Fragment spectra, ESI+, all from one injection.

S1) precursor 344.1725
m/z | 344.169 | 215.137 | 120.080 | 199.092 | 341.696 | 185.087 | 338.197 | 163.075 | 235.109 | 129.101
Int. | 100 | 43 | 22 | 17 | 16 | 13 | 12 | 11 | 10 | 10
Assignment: Fragments with one fitting formula: 120.080 C8H10N+. Often a marker: 120.080 (phenylalanine immonium); isomers are possible. No formula scored well. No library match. Eluted at 116 s.

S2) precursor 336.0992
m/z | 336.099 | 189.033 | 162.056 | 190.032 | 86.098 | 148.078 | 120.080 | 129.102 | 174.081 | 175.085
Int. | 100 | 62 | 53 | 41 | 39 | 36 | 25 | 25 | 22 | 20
annotation | precursor | - | - | C10H8NOS+ | - | - | C8H10N+ | C6H13N2O+ | - | C10H11N2O+
Assignment: C15H18N3O4S+; most likely C15H17N3O4S as [M+H]+. No structure assigned. Likely class: Carboxylic acids and derivatives. This scan alone may not settle the call. Eluted at 117 s.
Chance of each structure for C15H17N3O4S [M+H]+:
- O=C(O)CNC(=O)C1CSC(Cc2c[nH]c3ccc(O)cc23)N1 (in silico): 0.18
- none of these: 0.82

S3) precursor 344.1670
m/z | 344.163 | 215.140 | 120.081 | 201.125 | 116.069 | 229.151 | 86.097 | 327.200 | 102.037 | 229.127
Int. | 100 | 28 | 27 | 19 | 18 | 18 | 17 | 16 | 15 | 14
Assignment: Fragments with one fitting formula: 120.081 C8H10N+, 116.069 C5H10NO2+, 86.097 C5H12N+. Often a marker: 120.081 (phenylalanine immonium), 86.097 (leucine or isoleucine immonium); isomers are possible. No formula scored well. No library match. Eluted at 117 s.

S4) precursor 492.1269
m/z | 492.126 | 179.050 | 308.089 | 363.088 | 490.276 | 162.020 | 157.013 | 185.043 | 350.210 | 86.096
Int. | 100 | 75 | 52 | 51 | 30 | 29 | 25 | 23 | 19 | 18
annotation | precursor | C13H7O+ | C10H18N3O6S+ | - | - | - | C6H5O5+ | C8H9O5+ | - | C5H12N+
Assignment: Ion formula probably C18H26N3O11S+. Likely class: Carboxylic acids and derivatives. Eluted at 117 s.

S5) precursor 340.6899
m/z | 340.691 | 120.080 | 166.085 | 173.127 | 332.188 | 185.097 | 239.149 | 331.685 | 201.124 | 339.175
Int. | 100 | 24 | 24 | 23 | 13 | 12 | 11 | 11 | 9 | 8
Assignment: Fragments with one fitting formula: 120.080 C8H10N+. Often a marker: 120.080 (phenylalanine immonium); isomers are possible. No formula scored well. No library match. Eluted at 118 s.

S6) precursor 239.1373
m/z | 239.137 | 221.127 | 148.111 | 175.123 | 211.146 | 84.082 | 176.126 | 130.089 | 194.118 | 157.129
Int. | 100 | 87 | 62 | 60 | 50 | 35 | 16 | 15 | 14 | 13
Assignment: Losses from the precursor: H2O to 221.127. Ranked ion formulas (unconfirmed): C12H19N2O3+, score 0.68. If right, neutral C12H18N2O3, [M+H]+. Under C12H19N2O3+: peaks explained: 221.127 C12H17N2O2+, 175.123 C11H15N2+, 148.111 C10H14N+, 84.082 C5H10N+. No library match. Eluted at 121 s.

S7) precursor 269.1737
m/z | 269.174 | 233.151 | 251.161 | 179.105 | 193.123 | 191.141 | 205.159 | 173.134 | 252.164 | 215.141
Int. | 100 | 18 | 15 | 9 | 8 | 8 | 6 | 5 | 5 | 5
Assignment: Composition C15H25O4+; not identified further. This scan alone may not settle the call. Eluted at 122 s.

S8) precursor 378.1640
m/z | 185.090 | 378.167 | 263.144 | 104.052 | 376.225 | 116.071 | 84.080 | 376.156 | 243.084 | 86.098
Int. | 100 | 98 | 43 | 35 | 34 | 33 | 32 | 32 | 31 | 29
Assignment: Fragments with one fitting formula: 116.071 C5H10NO2+, 84.080 C5H10N+. Often a marker: 84.080 (lysine or pipecolate immonium); isomers are possible. No formula scored well. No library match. Eluted at 122 s.

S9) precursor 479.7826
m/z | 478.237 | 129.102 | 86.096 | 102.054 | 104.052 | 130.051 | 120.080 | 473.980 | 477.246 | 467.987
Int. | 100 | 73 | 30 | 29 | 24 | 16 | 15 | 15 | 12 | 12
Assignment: Fragments with one fitting formula: 120.080 C8H10N+, 102.054 C4H8NO2+, 86.096 C5H12N+. Often a marker: 120.080 (phenylalanine immonium), 86.096 (leucine or isoleucine immonium); isomers are possible. No formula scored well. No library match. Eluted at 123 s.

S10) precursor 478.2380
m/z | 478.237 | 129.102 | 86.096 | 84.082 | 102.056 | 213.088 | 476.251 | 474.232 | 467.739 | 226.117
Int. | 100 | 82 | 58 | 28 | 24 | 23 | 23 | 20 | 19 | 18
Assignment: Fragments with one fitting formula: 86.096 C5H12N+. Often a marker: 86.096 (leucine or isoleucine immonium); isomers are possible. No formula scored well. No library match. Eluted at 123 s.

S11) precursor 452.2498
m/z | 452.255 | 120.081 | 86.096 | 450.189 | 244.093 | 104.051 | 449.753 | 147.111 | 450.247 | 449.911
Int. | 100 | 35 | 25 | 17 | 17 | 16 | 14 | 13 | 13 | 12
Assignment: Fragments with one fitting formula: 86.096 C5H12N+. Often a marker: 86.096 (leucine or isoleucine immonium); isomers are possible. No formula scored well. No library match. Eluted at 124 s.

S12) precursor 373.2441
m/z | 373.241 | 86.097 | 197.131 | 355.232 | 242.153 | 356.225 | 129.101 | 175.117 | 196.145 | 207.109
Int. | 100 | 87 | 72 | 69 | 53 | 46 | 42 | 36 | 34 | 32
annotation | precursor | C5H12N+ | C15H17+ | C17H31N4O4+ (loss of H2O) | C16H20NO+ | - | C6H13N2O+ | C6H15N4O2+ | - | -
Assignment: Ion formula probably C17H33N4O5+. Eluted at 125 s.
Chance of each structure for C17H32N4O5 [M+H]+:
- Leu-Gln-Leu, CC(C)CC(N)C(=O)NC(CCC(N)=O)C(=O)NC(CC(C)C)C(=O)O: 0.08
- Leu-Gln-Ile, CCC(C)C(NC(=O)C(CCC(N)=O)NC(=O)C(N)CC(C)C)C(=O)O: 0.06
- Gln-Ile-Ile, CCC(C)C(NC(=O)C(NC(=O)C(N)CCC(N)=O)C(C)CC)C(=O)O: 0.05
- Gln-Ile-Leu, CCC(C)C(NC(=O)C(N)CCC(N)=O)C(=O)NC(CC(C)C)C(=O)O: 0.04
- none of these: 0.77

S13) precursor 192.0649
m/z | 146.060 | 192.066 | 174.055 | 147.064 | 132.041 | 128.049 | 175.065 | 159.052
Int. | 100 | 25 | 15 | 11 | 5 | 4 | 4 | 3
annotation | C9H8NO+ (loss of CH2O2) | precursor | C10H8NO2+ (loss of H2O) | - | - | C9H6N+ (loss of CH2O2 + H2O) | - | -
Assignment: C10H10NO3+; most likely C10H9NO3 as [M+H]+. No structure assigned. This scan alone may not settle the call. Eluted at 126 s.

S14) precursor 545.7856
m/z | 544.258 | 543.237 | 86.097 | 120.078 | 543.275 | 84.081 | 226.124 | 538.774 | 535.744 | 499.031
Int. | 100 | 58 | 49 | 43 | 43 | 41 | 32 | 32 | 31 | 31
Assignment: Fragments with one fitting formula: 86.097 C5H12N+, 84.081 C5H10N+. Often a marker: 86.097 (leucine or isoleucine immonium), 84.081 (lysine or pipecolate immonium); isomers are possible. No formula scored well. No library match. Eluted at 126 s.

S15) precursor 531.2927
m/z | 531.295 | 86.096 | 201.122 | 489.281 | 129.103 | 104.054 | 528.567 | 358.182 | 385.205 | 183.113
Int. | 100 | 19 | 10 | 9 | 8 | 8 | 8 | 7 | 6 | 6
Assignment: Losses from the precursor: C2H2O to 489.281. Fragments with one fitting formula: 129.103 C6H13N2O+, 86.096 C5H12N+. Often a marker: 86.096 (leucine or isoleucine immonium); isomers are possible. No formula scored well. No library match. Eluted at 128 s.

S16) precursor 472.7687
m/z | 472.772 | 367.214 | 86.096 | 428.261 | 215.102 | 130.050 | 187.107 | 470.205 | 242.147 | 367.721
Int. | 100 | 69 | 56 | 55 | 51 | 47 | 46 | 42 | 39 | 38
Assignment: Fragments with one fitting formula: 130.050 C5H8NO3+, 86.096 C5H12N+. Often a marker: 86.096 (leucine or isoleucine immonium); isomers are possible. No formula scored well. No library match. Eluted at 129 s.

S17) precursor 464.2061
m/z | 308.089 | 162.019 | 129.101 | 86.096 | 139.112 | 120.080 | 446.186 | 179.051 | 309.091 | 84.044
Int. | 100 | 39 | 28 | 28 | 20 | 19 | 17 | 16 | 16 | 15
annotation | C10H18N3O6S+ | - | C6H13N2O+ | C5H12N+ | C9H15O+ | C8H10N+ | - | C10H11OS+ | - | C4H6NO+
Assignment: [M+H]+ of C19H33N3O8S; a weak lead is 4-hydroxynonenal glutathione, CCCCCC(O)C(CC=O)SCC(NC(=O)CCC(N)C(=O)O)C(=O)NCC(=O)O or something close to it. Eluted at 129 s.
Chance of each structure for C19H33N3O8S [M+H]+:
- GSHNA, CCCCCC1OC(O)CC1SCC(NC(=O)CCC(N)C(=O)O)C(=O)NCC(=O)O: 0.30
- 4-hydroxynonenal glutathione, CCCCCC(O)C(CC=O)SCC(NC(=O)CCC(N)C(=O)O)C(=O)NCC(=O)O: 0.16
- none of these: 0.54

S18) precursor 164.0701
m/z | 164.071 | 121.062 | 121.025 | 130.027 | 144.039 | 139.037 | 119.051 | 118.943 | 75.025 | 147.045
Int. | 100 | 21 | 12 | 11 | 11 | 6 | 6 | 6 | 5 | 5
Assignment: Ion formula probably C9H10NO2+. Eluted at 130 s.

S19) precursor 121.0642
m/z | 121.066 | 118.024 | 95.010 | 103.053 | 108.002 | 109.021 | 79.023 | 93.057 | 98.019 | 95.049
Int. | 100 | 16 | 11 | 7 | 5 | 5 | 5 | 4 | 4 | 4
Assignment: Ion formula probably C8H9O+. Eluted at 130 s.

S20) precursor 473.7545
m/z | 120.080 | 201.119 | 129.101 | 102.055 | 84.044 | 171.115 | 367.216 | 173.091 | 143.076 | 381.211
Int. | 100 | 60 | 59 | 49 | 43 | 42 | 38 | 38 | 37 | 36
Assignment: Fragments with one fitting formula: 120.080 C8H10N+, 102.055 C4H8NO2+, 84.044 C4H6NO+. Often a marker: 120.080 (phenylalanine immonium), 84.044 (glutamate or glutamine fragment); isomers are possible. No formula scored well. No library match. Eluted at 131 s.

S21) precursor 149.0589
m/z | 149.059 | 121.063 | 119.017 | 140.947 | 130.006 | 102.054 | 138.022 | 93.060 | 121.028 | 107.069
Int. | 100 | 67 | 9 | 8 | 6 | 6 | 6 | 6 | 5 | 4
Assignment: Losses from the precursor: CO to 121.063. No formula scored well. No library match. Eluted at 131 s.

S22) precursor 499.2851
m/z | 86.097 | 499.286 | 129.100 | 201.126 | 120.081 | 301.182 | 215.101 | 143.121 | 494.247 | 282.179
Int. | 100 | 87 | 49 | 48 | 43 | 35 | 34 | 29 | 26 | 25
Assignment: Fragments with one fitting formula: 120.081 C8H10N+, 86.097 C5H12N+. Often a marker: 120.081 (phenylalanine immonium), 86.097 (leucine or isoleucine immonium); isomers are possible. No formula scored well. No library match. Eluted at 133 s.

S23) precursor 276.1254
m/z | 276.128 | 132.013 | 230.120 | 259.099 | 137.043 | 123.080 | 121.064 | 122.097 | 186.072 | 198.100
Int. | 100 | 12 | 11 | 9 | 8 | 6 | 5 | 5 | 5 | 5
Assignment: Losses from the precursor: NH3 to 259.099, CH2O2 to 230.120. No formula scored well. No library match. Eluted at 134 s.

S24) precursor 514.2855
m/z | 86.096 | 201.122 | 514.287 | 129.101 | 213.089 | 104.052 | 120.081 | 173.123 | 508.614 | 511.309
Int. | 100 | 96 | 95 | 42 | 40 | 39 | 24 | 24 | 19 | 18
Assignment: Fragments with one fitting formula: 120.081 C8H10N+, 86.096 C5H12N+. Often a marker: 120.081 (phenylalanine immonium), 86.096 (leucine or isoleucine immonium); isomers are possible. No formula scored well. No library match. Eluted at 136 s.

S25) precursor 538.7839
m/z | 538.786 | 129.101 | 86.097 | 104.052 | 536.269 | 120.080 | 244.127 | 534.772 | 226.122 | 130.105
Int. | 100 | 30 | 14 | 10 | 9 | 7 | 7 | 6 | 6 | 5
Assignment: Fragments with one fitting formula: 120.080 C8H10N+, 86.097 C5H12N+. Often a marker: 120.080 (phenylalanine immonium), 86.097 (leucine or isoleucine immonium); isomers are possible. No formula scored well. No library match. Eluted at 138 s.

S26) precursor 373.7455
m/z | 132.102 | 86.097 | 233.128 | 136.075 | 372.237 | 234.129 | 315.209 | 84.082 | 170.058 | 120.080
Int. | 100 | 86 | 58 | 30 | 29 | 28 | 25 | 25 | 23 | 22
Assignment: Fragments with one fitting formula: 132.102 C6H14NO2+, 120.080 C8H10N+, 86.097 C5H12N+. Often a marker: 120.080 (phenylalanine immonium), 86.097 (leucine or isoleucine immonium); isomers are possible. No formula scored well. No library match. Eluted at 139 s.

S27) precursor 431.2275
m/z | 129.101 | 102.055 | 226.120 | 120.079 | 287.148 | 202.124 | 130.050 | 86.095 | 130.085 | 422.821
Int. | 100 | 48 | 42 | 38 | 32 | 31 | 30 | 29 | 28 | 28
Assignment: Fragments with one fitting formula: 130.050 C5H8NO3+, 102.055 C4H8NO2+, 86.095 C5H12N+. Often a marker: 86.095 (leucine or isoleucine immonium); isomers are possible. No formula scored well. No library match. Eluted at 139 s.

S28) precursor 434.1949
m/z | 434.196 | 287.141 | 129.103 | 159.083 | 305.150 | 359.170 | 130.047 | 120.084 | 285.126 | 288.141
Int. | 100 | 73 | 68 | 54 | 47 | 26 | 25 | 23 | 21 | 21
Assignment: Fragments with one fitting formula: 129.103 C6H13N2O+. No formula scored well. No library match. Eluted at 139 s.

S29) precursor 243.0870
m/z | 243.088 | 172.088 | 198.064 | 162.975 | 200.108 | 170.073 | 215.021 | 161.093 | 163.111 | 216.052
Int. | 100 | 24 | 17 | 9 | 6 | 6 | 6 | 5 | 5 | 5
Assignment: Ion formula probably C12H11N4O2+. Eluted at 141 s.

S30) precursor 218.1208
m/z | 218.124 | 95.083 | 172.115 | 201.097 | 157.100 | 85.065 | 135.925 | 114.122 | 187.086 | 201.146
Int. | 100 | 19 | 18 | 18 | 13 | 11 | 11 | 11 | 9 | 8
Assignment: Losses from the precursor: CH2O2 to 172.115. No formula scored well. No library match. Eluted at 146 s.

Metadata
Organism or sample type: Mus musculus
Instrument: maXis
Health: autism spectrum disorder model
Data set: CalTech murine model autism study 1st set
